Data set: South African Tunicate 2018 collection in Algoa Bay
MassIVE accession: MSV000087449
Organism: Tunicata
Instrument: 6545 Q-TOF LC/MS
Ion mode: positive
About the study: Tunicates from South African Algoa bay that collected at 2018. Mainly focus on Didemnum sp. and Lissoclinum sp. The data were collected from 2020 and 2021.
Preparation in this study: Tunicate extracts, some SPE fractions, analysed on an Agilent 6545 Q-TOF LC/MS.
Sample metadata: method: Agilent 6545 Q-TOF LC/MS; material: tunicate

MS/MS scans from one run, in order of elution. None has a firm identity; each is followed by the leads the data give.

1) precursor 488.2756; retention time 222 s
[79.0543,5](C6H7+) [81.0701,13](C6H9+) [85.0285,60](C4H5O2+) [91.0540,5](C7H7+) [93.0697,4](C7H9+) [95.0854,4](C7H11+) [105.0696,5](C8H9+) [107.0853,5](C8H11+) [109.0648,4](C7H9O+) [117.0694,5](C9H9+) [119.0854,6](C9H11+) [121.1009,6](C9H13+) [131.0855,8](C10H11+) [133.1012,5](C10H13+) [144.1020,6](C7H14NO2+) [149.0958,8](C10H13O+) [159.1164,4](C12H15+) [178.0860,5](C10H12NO2+) [184.1694,6](C11H22NO+) [340.2109,11](C18H30NO5+) [452.2991,15](C25H42NO6+) [488.2767,100](precursor)
Best ion formula, uncertain: C25H43ClNO6+. Estimated probability 0.63.

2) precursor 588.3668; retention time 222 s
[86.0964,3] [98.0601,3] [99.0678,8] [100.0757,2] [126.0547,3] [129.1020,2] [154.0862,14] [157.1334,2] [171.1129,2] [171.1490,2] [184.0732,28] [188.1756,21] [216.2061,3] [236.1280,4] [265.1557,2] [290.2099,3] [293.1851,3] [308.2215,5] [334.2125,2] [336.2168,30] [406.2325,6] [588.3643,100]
Candidate ion formulas, none certain: C32H50N3O7+ (100% of fragment height). Low-mass fragments fit 171.1129 C8H15N2O2+, 100.0757 C5H10NO+, 98.0601 C5H8NO+, 86.0964 C5H12N+.

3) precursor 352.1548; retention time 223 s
[87.9770,11] [121.0284,6](C7H5O2+) [173.9886,6] [210.0246,4] [256.1675,5](C15H23NNaO+) [288.9088,4] [304.1885,100](C16H27NNaO3+) [334.1461,10](C16H25NNaO3S+) [352.1529,32](precursor)
C16H27NNaO4S+; most likely C16H27NO4S as [M+Na]+. No structure assigned. Another ion of the same compound would help confirm this. Estimated probability 0.85.

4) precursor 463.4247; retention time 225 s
[81.0699,20](C6H9+) [84.0807,7](C5H10N+) [95.0855,17](C7H11+) [109.1012,10](C8H13+) [123.1167,7](C9H15+) [135.1166,6](C10H15+) [137.1323,38](C10H17+) [149.1325,12](C11H17+) [174.1492,4](C9H20NO2+) [175.8225,3] [188.1643,13](C10H22NO2+) [242.2106,10](C14H28NO2+) [276.2683,100](C19H34N+) [314.0053,4] [355.9723,4] [375.2479,4] [463.4256,51](precursor)
C29H55N2O2+; most likely C29H54N2O2 as [M+H]+. No structure assigned. Estimated probability 0.74.

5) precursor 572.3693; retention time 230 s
[98.0600,6](C5H8NO+) [112.0756,13](C6H10NO+) [112.1120,3](C7H14N+) [126.0548,8](C6H8NO2+) [126.0911,2] [154.0861,44](C8H12NO2+) [171.1126,6](C8H15N2O2+) [193.1218,1] [221.1537,2](C14H21O2+) [235.1690,14](C15H23O2+) [236.1280,7](C13H18NO3+) [242.1862,1] [263.1640,22](C16H23O3+) [291.1698,6](C16H23N2O3+) [293.1859,5](C16H25N2O3+) [320.2218,27](C19H30NO3+) [406.2332,31](C21H32N3O5+) [554.3591,3](C32H48N3O5+) [572.3690,100](precursor)
C32H50N3O6+; most likely C32H49N3O6 as [M+H]+. No structure assigned. Estimated probability 0.73.

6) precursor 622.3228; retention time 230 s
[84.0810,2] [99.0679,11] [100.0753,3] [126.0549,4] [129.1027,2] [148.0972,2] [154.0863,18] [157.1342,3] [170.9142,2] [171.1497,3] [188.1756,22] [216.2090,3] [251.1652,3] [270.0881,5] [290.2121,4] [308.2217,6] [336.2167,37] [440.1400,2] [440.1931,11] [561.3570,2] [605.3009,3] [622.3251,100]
Low-mass fragments fit 171.1497 C9H19N2O+, 157.1342 C8H17N2O+, 154.0863 C8H12NO2+, 148.0972 C6H14NO3+, 129.1027 C6H13N2O+, 84.0810 C5H10N+.

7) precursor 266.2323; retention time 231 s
[91.9955,6] [110.9267,5] [110.9913,6] [115.1117,93](C7H15O+) [117.0915,29](C6H13O2+) [117.0989,7] [136.1114,5] [170.1901,5](C11H24N+) [173.1535,100](C10H21O2+) [210.1106,9] [249.2060,58](C13H29O4+)
Tentatively Tri(propylene glycol) butyl ether, CCCCOCC(C)OCC(C)OCC(C)O (C13H28O4, [M+NH4]+). Likely class: Organooxygen compounds. Estimated probability 0.70.
Structure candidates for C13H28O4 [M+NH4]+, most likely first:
  Tri(propylene glycol) butyl ether, CCCCOCC(C)OCC(C)OCC(C)O (0.70)
  3-[3-(3-butoxypropoxy)propoxy]propan-1-ol, CCCCOCCCOCCCOCCCO (0.08)
  none of these (0.22)

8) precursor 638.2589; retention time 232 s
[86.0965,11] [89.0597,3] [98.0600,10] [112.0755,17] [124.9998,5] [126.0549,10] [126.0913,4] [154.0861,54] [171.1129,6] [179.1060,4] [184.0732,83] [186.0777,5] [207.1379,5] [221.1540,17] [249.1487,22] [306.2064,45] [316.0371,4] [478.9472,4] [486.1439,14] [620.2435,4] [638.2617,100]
Low-mass fragments fit 171.1129 C8H15N2O2+, 126.0549 C6H8NO2+, 86.0965 C5H12N+.

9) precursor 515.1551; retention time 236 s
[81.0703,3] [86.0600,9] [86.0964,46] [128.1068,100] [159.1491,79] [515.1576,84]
Low-mass fragments fit 86.0964 C5H12N+, 86.0600 C4H8NO+.

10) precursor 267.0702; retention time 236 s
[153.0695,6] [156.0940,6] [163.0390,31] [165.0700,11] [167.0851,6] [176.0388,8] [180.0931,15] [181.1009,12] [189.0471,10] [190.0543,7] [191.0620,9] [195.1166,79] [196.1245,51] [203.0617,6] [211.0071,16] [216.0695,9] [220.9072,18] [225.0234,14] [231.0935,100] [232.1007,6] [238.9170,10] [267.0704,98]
Best ion formula, uncertain: C15H17Cl2+.

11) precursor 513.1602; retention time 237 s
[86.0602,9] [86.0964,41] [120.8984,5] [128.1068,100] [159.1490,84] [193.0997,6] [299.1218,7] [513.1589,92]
Low-mass fragments fit 86.0964 C5H12N+, 86.0602 C4H8NO+.

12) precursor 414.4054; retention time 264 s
[83.0858,8](C6H11+) [85.0284,18](C4H5O2+) [87.9768,3] [97.1010,9](C7H13+) [111.1167,5](C8H15+) [294.2791,16] [326.3051,100](C20H40NO2+) [343.3313,13](C20H43N2O2+) [397.3784,46](C24H49N2O2+) [414.4052,81](precursor)
Best ion formula, uncertain: C24H52N3O2+. Estimated probability 0.79.

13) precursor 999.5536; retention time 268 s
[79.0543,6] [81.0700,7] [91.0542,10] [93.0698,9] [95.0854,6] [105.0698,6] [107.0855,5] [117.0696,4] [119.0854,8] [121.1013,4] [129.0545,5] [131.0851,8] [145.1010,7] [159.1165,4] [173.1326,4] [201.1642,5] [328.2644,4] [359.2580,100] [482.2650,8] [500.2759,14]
Low-mass fragments fit 145.1010 C11H13+, 131.0851 C10H11+, 119.0854 C9H11+, 107.0855 C8H11+, 105.0698 C8H9+, 95.0854 C7H11+, 93.0698 C7H9+, 91.0542 C7H7+, 81.0700 C6H9+, 79.0543 C6H7+.

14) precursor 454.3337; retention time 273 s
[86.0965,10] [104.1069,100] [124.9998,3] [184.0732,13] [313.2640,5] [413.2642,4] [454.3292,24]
Low-mass fragments fit 104.1069 C5H14NO+, 86.0965 C5H12N+.

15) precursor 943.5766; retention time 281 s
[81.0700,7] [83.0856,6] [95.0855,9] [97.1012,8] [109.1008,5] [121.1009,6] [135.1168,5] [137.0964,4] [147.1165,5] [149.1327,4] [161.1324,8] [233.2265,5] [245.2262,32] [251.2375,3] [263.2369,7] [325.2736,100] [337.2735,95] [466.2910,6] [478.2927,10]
Low-mass fragments fit 161.1324 C12H17+, 135.1168 C10H15+, 121.1009 C9H13+, 109.1008 C8H13+, 97.1012 C7H13+, 95.0855 C7H11+, 83.0856 C6H11+, 81.0700 C6H9+.

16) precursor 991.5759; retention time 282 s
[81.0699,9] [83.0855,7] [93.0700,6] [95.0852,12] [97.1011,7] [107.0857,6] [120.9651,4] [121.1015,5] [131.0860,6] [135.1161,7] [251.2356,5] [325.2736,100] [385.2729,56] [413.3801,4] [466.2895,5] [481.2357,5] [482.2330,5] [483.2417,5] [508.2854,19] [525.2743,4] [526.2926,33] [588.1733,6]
Low-mass fragments fit 135.1161 C10H15+, 131.0860 C10H11+, 121.1015 C9H13+, 107.0857 C8H11+, 97.1011 C7H13+, 95.0852 C7H11+, 93.0700 C7H9+, 83.0855 C6H11+, 81.0699 C6H9+.

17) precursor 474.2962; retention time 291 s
[119.0854,5](C9H11+) [120.9673,3] [145.9976,4](C2H6NNaO3P+) [351.2868,11](C20H40NaO3+) [413.2424,22](C20H39NaO5P+) [431.2529,100](C20H41NaO6P+) [474.2946,26](precursor)
Tentatively the lipid LPE O-17:1 (C22H46NO6P, [M+Na]+). Estimated probability 0.85.

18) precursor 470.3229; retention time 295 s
[84.0809,6](C5H10N+) [155.0107,3] [198.0524,8](C10H9NNaO2+) [216.0627,11](C10H11NNaO3+) [266.2841,100](C18H36N+) [284.2946,44](C18H38NO+) [329.2959,4] [364.2614,5] [420.2867,26] [438.2981,38](C26H41NNaO3+)
Best ion formula, uncertain: C27H45NNaO4+. Another ion of the same compound would help confirm this. Estimated probability 0.78.

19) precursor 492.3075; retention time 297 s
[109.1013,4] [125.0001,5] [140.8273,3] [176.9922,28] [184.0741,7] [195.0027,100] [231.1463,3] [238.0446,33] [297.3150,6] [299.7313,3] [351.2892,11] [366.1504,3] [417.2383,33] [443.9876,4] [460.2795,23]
Best ion formula, uncertain: C24H47NO7P+. The call may need more than this one scan. Some main peaks are unassigned, so the spectrum may be mixed.

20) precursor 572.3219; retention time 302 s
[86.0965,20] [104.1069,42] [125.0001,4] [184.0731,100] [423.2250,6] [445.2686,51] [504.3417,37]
Low-mass fragments fit 104.1069 C5H14NO+, 86.0965 C5H12N+.

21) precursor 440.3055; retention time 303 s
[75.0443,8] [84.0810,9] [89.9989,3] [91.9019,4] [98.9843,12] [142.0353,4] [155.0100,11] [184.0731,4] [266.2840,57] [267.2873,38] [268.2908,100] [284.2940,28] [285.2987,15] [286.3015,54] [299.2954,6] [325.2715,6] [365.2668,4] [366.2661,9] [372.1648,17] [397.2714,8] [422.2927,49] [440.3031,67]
Best ion formula, uncertain: C21H45NO6P+. The selected precursor is its M+2 isotope peak.

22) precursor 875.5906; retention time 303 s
[178.9489,5](C2N2O6P+) [184.0733,6](C5H15NO4P+) [203.9565,5] [266.2840,89](C18H36N+) [284.2948,44](C18H38NO+) [285.0493,5] [364.2604,7](C18H39NO4P+) [420.2867,28](C21H43NO5P+) [438.2974,100](C21H45NO6P+) [492.1047,5] [740.6467,6] [783.1817,5] [848.0862,6]
Best ion formula, uncertain: C42H89N2O12P2+. Estimated probability 0.58.
